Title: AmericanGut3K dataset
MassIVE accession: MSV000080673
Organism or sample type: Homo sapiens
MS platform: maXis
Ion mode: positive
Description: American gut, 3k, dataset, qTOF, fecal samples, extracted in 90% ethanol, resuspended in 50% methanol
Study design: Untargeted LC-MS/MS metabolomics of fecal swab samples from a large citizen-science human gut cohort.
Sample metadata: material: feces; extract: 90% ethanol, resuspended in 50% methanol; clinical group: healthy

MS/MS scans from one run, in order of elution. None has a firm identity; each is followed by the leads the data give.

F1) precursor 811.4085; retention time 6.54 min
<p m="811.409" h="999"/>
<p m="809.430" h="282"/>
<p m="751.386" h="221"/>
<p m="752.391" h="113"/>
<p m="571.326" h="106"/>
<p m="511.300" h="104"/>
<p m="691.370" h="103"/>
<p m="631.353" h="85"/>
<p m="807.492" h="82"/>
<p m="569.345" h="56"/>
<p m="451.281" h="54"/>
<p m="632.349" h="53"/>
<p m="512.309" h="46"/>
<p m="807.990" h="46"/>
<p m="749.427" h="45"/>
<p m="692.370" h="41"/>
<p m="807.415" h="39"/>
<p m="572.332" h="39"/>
Ion formula probably C39H64NaO16+. This scan alone may not settle the call.

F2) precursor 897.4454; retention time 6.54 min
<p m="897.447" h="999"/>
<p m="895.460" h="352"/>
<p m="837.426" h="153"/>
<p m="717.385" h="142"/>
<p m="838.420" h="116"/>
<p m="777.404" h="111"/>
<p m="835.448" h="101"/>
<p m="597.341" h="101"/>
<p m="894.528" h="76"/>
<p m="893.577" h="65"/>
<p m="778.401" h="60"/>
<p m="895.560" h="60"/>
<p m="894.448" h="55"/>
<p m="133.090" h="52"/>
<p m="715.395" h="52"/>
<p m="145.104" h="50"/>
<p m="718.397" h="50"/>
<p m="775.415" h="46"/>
Ion formula probably C43H70NaO18+. This scan alone may not settle the call. Estimated probability 0.71.
Assigned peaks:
897.447 = C43H70NaO18+ (precursor)
837.426 = C41H66NaO16+ loss of C2H4O2
835.448 = C42H68NaO15+ loss of CH2O3
717.385 = C37H58NaO12+
597.341 = C33H50NaO8+

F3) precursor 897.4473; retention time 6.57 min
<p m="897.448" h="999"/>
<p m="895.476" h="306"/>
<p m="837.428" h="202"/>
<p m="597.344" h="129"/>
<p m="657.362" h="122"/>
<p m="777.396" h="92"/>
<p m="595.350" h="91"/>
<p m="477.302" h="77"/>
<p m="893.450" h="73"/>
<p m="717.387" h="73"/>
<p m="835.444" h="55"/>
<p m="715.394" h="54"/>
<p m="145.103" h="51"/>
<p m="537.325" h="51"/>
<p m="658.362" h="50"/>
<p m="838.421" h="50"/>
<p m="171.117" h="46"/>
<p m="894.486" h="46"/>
Ion formula probably C43H70NaO18+. This scan alone may not settle the call. Estimated probability 0.71.
Assigned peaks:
897.448 = C43H70NaO18+ (precursor)
837.428 = C41H66NaO16+ loss of C2H4O2
835.444 = C42H68NaO15+ loss of CH2O3
717.387 = C37H58NaO12+
658.362 = C33H54O13+•
657.362 = C35H54NaO10+
537.325 = C24H50NaO11+
171.117 = C13H15+

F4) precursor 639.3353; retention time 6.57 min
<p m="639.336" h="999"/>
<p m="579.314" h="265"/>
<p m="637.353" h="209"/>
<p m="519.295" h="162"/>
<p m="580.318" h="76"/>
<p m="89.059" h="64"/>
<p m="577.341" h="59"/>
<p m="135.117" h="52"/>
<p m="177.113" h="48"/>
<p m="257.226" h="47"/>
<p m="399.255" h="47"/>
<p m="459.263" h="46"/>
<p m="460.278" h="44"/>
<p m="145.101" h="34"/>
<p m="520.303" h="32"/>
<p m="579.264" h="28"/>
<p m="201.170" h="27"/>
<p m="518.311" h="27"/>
Ion formula probably C31H52NaO12+. This scan alone may not settle the call. Estimated probability 0.78.
Assigned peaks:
639.336 = C31H52NaO12+ (precursor)
579.314 = C29H48NaO10+ loss of C2H4O2
577.341 = C30H50NaO9+ loss of CH2O3
459.263 = C23H39O9+
177.113 = C8H17O4+
145.101 = C11H13+
135.117 = C10H15+
89.059 = C4H9O2+

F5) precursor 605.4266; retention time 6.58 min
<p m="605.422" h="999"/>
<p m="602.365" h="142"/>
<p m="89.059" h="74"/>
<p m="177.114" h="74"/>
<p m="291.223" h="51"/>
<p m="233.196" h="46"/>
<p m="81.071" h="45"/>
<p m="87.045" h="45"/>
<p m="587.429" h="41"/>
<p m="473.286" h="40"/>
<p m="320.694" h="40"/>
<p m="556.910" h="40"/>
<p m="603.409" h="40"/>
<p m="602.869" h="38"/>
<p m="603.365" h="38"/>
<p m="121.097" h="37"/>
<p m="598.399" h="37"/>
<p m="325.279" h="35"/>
Ion formula probably C30H62NaO10+. This scan alone may not settle the call.

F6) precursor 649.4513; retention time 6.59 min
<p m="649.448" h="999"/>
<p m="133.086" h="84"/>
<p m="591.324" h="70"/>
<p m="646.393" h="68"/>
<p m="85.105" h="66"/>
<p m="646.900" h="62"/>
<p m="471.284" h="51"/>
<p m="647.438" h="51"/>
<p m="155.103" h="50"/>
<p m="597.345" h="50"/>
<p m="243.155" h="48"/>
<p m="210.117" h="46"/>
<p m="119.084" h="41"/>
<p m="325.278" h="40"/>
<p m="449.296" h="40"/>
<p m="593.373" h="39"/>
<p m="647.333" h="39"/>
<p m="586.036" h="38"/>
Ion formula probably C32H66NaO11+. This scan alone may not settle the call.

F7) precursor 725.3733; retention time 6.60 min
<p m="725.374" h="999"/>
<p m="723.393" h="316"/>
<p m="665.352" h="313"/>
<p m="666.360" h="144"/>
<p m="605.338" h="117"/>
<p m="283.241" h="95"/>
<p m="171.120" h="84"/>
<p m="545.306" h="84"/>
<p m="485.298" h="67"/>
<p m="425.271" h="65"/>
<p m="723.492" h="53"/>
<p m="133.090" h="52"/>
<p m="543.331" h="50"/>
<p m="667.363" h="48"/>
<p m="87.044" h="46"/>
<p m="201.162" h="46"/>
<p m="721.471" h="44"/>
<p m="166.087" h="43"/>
Ion formula probably C35H58NaO14+. This scan alone may not settle the call. Estimated probability 0.79.
Assigned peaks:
725.374 = C35H58NaO14+ (precursor)
665.352 = C33H54NaO12+ loss of C2H4O2
605.338 = C33H49O10+
485.298 = C22H45O11+
425.271 = C25H38NaO4+
87.044 = C4H7O2+

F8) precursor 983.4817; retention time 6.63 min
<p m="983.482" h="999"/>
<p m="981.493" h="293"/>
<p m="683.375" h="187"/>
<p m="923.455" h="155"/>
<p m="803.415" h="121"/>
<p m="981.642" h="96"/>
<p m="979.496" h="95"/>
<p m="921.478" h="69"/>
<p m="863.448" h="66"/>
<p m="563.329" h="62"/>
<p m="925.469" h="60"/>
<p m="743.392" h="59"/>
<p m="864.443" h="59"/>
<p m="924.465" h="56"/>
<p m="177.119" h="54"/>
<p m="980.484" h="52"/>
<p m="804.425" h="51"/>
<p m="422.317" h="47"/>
Ion formula probably C47H76NaO20+.

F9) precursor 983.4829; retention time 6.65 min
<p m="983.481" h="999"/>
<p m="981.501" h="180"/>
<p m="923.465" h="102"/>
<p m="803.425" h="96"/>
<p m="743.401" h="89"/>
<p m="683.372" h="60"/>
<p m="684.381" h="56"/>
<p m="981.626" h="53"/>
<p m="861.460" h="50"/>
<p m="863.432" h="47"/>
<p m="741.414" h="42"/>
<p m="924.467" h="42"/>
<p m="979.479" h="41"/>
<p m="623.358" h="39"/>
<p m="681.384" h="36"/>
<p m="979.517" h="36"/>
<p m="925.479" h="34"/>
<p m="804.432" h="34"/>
Ion formula probably C47H76NaO20+. Estimated probability 0.73.
Assigned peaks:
983.481 = C47H76NaO20+ (precursor)
923.465 = C45H72NaO18+ loss of C2H4O2
861.460 = C44H70NaO15+
803.425 = C41H64NaO14+
743.401 = C39H60NaO12+
741.414 = C31H65O19+
683.372 = C28H59O18+
623.358 = C35H52NaO8+

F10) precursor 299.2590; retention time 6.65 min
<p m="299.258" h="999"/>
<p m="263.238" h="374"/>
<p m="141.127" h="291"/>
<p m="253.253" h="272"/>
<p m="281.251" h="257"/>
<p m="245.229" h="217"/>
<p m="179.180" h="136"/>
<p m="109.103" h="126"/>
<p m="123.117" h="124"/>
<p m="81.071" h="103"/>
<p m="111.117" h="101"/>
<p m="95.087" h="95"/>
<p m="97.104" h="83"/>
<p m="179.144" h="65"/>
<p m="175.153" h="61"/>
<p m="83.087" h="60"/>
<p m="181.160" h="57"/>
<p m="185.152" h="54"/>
C18H35O3+; most likely C18H34O3 as [M+H]+. No structure assigned. Estimated probability 0.86.
Assigned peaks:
299.258 = C18H35O3+ (precursor)
263.238 = C18H31O+ loss of 2 H2O
253.253 = C17H33O+ loss of CH2O2
245.229 = C18H29+ loss of 3 H2O
181.160 = C12H21O+
179.180 = C13H23+
123.117 = C9H15+
111.117 = C8H15+
109.103 = C8H13+
81.071 = C6H9+
Ranked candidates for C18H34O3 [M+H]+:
0.26 10-Oxooctadecanoic acid, CCCCCCCCC(=O)CCCCCCCCC(=O)O
0.05 FA 18:1+1O, CCCCCCCCC1OC1CCCCCCCC(=O)O
0.69 other

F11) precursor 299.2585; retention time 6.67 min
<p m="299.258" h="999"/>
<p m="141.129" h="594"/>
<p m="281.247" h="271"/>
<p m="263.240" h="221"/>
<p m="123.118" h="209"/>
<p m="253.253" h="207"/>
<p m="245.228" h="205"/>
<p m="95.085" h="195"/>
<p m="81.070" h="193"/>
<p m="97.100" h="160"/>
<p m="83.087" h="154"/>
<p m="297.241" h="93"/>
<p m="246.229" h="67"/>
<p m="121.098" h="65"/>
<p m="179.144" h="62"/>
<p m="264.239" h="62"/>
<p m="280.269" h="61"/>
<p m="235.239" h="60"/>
C18H35O3+; most likely C18H34O3 as [M+H]+. No structure assigned. Estimated probability 0.85.
Assigned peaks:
299.258 = C18H35O3+ (precursor)
281.247 = C18H33O2+ loss of H2O
253.253 = C17H33O+ loss of CH2O2
245.228 = C18H29+ loss of 3 H2O
141.129 = C9H17O+
123.118 = C9H15+
95.085 = C7H11+
81.070 = C6H9+
Ranked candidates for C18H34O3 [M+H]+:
0.26 10-Oxooctadecanoic acid, CCCCCCCCC(=O)CCCCCCCCC(=O)O
0.05 FA 18:1+1O, CCCCCCCCC1OC1CCCCCCCC(=O)O
0.69 other

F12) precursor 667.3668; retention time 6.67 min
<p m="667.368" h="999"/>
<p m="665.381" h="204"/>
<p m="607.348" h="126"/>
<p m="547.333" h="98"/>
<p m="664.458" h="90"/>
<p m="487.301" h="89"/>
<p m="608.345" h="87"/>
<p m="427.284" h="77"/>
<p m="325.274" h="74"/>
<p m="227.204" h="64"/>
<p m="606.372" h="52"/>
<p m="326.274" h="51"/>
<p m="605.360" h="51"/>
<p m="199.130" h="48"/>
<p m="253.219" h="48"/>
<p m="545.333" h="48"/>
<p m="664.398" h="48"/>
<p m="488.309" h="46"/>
Losses from the precursor: C2H4O2 to 607.348. Formula: undetermined. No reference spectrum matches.

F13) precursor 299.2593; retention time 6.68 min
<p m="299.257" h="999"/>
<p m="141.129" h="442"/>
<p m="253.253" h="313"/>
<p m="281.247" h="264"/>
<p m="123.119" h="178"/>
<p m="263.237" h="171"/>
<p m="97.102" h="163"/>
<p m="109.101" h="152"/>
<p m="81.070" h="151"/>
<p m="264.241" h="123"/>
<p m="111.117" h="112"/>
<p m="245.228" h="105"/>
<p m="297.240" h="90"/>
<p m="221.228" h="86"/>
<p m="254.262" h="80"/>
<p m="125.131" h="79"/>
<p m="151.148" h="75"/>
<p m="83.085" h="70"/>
C18H35O3+; most likely C18H34O3 as [M+H]+. No structure assigned. Estimated probability 0.84.
Assigned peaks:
299.257 = C18H35O3+ (precursor)
281.247 = C18H33O2+ loss of H2O
263.237 = C18H31O+ loss of 2 H2O
253.253 = C17H33O+ loss of CH2O2
245.228 = C18H29+ loss of 3 H2O
221.228 = C16H29+ loss of C2H6O3
151.148 = C11H19+
111.117 = C8H15+
109.101 = C8H13+
97.102 = C7H13+
83.085 = C6H11+
81.070 = C6H9+
Ranked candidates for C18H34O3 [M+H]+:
0.25 10-Oxooctadecanoic acid, CCCCCCCCC(=O)CCCCCCCCC(=O)O
0.05 FA 18:1+1O, CCCCCCCCC1OC1CCCCCCCC(=O)O
0.70 other

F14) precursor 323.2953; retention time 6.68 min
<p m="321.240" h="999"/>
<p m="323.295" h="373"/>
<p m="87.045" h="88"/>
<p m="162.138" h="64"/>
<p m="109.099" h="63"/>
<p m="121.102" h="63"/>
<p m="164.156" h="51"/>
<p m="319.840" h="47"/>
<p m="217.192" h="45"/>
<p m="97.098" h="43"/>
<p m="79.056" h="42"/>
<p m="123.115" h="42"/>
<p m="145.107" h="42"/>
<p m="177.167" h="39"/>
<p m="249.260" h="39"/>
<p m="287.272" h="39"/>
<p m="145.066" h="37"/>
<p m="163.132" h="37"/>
Ion formula C21H39O2+; adduct and structure open. This scan alone may not settle the call. Some main peaks are unassigned, so the spectrum may be mixed.

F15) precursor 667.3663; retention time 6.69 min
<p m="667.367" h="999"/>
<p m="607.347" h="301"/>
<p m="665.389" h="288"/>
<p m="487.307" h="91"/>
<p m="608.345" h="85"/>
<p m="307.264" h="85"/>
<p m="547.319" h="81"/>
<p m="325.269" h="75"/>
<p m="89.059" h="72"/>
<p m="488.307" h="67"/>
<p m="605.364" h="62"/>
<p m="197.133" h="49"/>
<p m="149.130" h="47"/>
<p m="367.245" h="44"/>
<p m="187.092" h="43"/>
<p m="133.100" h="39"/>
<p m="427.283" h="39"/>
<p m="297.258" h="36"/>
Losses from the precursor: C2H4O2 to 607.347, C6H12O6 to 487.307. Small ions: 89.059 C4H9O2+. Commonly read as 89.059 (polyethylene glycol unit), though other structures fit. Formula: undetermined. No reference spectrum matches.

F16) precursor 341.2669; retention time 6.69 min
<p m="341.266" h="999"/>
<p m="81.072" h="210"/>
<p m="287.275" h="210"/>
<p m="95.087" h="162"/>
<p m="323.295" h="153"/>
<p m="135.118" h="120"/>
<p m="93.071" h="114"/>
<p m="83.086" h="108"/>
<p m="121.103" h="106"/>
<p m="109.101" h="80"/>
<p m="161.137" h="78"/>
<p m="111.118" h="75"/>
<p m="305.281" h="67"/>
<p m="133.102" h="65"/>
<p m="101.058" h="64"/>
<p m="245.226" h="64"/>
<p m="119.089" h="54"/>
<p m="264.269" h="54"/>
Small ions: 135.118 C10H15+, 133.102 C10H13+, 111.118 C8H15+, 109.101 C8H13+, 93.071 C7H9+, 83.086 C6H11+. Formula: undetermined. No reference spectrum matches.

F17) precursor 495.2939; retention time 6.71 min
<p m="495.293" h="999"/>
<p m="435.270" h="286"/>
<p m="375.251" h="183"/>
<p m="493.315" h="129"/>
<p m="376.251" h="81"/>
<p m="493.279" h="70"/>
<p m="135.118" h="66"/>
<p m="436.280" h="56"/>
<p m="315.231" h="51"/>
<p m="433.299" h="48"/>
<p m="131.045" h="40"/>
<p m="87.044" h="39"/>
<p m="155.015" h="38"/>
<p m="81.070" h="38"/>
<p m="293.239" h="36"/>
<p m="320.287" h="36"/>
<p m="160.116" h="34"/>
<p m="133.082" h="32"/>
Ion formula probably C25H44NaO8+. This scan alone may not settle the call.

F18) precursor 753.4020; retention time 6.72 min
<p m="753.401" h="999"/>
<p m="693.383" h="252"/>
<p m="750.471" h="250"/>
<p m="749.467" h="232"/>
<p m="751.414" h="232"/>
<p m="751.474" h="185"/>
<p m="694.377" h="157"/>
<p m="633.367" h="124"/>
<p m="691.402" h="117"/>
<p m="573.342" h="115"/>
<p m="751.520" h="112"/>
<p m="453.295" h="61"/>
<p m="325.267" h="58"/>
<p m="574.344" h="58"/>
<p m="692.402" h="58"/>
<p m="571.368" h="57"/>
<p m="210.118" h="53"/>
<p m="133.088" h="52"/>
Losses from the precursor: C2H4O2 to 693.383, C6H12O6 to 573.342. Formula: undetermined. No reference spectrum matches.

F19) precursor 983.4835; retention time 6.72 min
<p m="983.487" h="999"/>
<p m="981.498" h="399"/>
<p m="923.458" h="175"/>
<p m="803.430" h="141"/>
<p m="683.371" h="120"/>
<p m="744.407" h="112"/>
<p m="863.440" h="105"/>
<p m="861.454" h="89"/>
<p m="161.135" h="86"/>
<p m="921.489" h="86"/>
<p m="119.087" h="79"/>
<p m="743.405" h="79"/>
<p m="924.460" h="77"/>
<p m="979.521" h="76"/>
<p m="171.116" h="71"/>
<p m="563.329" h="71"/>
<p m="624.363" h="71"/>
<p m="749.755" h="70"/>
Small ions: 119.087 C9H11+. Formula: undetermined. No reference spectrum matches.

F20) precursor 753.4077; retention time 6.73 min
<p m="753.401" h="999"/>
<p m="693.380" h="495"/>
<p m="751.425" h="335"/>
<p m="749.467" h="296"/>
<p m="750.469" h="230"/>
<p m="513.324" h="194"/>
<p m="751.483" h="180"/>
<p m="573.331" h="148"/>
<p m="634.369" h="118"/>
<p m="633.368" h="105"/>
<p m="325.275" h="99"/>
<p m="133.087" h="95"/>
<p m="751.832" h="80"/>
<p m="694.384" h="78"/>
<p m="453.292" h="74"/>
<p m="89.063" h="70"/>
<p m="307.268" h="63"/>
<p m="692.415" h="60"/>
Small ions: 133.087 C6H13O3+. Commonly read as 133.087 (polyethylene glycol unit), though other structures fit. Formula: undetermined. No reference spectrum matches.

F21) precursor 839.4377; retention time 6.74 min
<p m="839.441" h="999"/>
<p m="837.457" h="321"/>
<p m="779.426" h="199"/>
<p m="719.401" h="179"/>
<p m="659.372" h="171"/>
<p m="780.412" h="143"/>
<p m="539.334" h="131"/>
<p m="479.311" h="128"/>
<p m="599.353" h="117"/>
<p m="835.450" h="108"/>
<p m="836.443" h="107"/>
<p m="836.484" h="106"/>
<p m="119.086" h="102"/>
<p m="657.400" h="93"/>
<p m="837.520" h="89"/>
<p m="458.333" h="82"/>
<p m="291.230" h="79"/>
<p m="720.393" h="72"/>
Ion formula probably C41H68NaO16+. This scan alone may not settle the call.

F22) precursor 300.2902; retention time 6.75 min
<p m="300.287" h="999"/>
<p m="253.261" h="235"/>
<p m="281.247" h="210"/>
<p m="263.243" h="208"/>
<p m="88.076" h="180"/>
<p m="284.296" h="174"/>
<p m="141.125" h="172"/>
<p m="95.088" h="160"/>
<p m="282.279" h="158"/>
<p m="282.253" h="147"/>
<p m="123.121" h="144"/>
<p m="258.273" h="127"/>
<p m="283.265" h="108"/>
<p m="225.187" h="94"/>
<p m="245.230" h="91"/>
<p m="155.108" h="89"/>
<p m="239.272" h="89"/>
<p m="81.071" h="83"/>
Losses from the precursor: NH3 to 283.265. Small ions: 88.076 C4H10NO+, 81.071 C6H9+. Formula: undetermined. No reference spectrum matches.

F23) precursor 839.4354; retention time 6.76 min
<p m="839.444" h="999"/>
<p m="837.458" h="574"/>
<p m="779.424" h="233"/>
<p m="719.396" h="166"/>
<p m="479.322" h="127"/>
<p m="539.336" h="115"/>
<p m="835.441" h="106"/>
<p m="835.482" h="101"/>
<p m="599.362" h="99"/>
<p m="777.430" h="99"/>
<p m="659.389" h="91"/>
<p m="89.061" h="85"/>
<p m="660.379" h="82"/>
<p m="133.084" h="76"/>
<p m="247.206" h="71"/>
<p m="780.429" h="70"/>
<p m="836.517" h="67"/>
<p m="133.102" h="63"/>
Ion formula probably C41H68NaO16+. This scan alone may not settle the call.

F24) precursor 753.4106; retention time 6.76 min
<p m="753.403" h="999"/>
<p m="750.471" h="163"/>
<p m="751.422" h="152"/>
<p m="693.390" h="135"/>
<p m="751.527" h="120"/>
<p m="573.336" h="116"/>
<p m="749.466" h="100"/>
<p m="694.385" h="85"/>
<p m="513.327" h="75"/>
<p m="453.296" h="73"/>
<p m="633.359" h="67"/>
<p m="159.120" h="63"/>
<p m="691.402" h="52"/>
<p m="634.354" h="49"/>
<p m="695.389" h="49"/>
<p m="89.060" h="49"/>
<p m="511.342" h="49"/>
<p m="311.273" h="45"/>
Losses from the precursor: C2H4O2 to 693.390. Small ions: 89.060 C4H9O2+. Commonly read as 89.060 (polyethylene glycol unit), though other structures fit. Formula: undetermined. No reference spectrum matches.

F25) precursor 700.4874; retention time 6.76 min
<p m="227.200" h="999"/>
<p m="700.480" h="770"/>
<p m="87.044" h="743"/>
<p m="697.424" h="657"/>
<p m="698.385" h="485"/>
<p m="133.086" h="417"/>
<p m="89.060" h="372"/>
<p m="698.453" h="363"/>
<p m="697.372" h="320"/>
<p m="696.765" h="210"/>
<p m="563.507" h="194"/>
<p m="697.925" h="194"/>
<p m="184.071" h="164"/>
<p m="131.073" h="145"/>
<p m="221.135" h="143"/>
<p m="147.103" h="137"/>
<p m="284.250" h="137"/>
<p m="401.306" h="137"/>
Small ions: 147.103 C7H15O3+, 89.060 C4H9O2+, 87.044 C4H7O2+. Commonly read as 89.060 (polyethylene glycol unit), though other structures fit. Formula: undetermined. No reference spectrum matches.
